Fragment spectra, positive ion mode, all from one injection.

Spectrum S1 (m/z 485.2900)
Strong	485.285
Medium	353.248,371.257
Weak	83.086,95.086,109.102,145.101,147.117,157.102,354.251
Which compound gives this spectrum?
Mass differences fit C5H8O4 to 353.248. Low-mass fragments fit 157.102 C12H13+, 147.117 C11H15+, 145.101 C11H13+, 109.102 C8H13+, 95.086 C7H11+, 83.086 C6H11+. Formula: undetermined. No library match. RT = 3.8 min

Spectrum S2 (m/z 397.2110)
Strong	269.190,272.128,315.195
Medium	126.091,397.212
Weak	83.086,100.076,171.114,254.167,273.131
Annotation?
Low-mass fragments fit 100.076 C5H10NO+, 83.086 C6H11+. Formula candidates: C23H29N2O4+ 0.34. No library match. RT = 3.8 min

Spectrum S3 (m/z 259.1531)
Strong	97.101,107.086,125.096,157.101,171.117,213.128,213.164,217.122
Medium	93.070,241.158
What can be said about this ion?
Likely formula C13H22O5 ([M+H]+, ion C13H23O5+). RT = 3.8 min.
Peaks:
- 93.070 C7H9+
- 97.101 C7H13+
- 107.086 C8H11+
- 125.096 C8H13O+
- 157.101 C12H13+
Candidates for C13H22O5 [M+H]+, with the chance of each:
- O=C(O)CCCCCCCC(=O)OCC=CCO (in silico): 0.07
- 10-(oxiran-2-ylmethoxy)-10-oxodecanoic acid, O=C(O)CCCCCCCCC(=O)OCC1CO1: 0.03
- other: 0.90

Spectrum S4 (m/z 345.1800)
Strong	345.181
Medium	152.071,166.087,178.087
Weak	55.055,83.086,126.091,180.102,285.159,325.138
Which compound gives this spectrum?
Best ion formula, uncertain: C19H25N2O4+. RT = 3.9 min.
Peaks:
- 55.055 C4H7+
- 83.086 C6H11+
- 126.091 C7H12NO+
- 152.071 C8H10NO2+
- 166.087 C9H12NO2+
- 178.087 C10H12NO2+
- 180.102 C10H14NO2+
- 285.159 C17H21N2O2+ (loss of C2H4O2)
- 345.181 precursor
Candidates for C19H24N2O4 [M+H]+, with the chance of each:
- CC1=NC(=Cc2[nH]c(C)c(CCC(=O)O)c2C)C(C)=C1CCC(=O)O: 0.26
- other: 0.74

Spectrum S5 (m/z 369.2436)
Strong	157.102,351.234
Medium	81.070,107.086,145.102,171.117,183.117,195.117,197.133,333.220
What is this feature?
Best ion formula, uncertain: C24H33O3+. RT = 3.9 min.
Peaks:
- 81.070 C6H9+
- 107.086 C8H11+
- 145.102 C11H13+
- 157.102 C12H13+
- 171.117 C13H15+
- 183.117 C14H15+
- 195.117 C15H15+
- 197.133 C15H17+
- 333.220 C24H29O+ (loss of 2 H2O)

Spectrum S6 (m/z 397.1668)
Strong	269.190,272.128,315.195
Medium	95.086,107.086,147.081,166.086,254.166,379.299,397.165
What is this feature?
Low-mass fragments fit 107.086 C8H11+, 95.086 C7H11+. Formula: undetermined. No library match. RT = 3.9 min

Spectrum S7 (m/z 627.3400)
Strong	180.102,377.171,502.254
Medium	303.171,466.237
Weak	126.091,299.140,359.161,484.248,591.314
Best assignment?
Best ion formula, uncertain: C33H47N4O8+. RT = 3.9 min.
Peaks:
- 126.091 C7H12NO+
- 180.102 C10H14NO2+
- 299.140 C17H19N2O3+
- 303.171 C17H23N2O3+
- 359.161 C19H23N2O5+
- 377.171 C19H25N2O6+
- 466.237 C31H32NO3+
- 484.248 C31H34NO4+
- 502.254 C26H36N3O7+

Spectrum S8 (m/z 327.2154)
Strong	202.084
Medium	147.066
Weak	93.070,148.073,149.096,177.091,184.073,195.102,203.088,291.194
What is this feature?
Best ion formula, uncertain: C18H31O5+. A better scan would help confirm this. RT = 3.9 min.
Peaks:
- 93.070 C7H9+
- 147.066 C6H11O4+
- 149.096 C10H13O+
- 177.091 C11H13O2+
- 195.102 C11H15O3+
- 291.194 C18H27O3+ (loss of 2 H2O)

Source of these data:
Species: Rattus norvegicus
Instrument: Q Exactive
Preparation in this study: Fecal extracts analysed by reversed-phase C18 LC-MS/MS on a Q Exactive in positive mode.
Sample metadata: material: feces; treatment: prebiotic diet; setting: chronic disruption of rhythms
Dataset: ONR Primary - Rat - fecal
Tags: ONR, Stool, metabolomics, sleep, GNPS
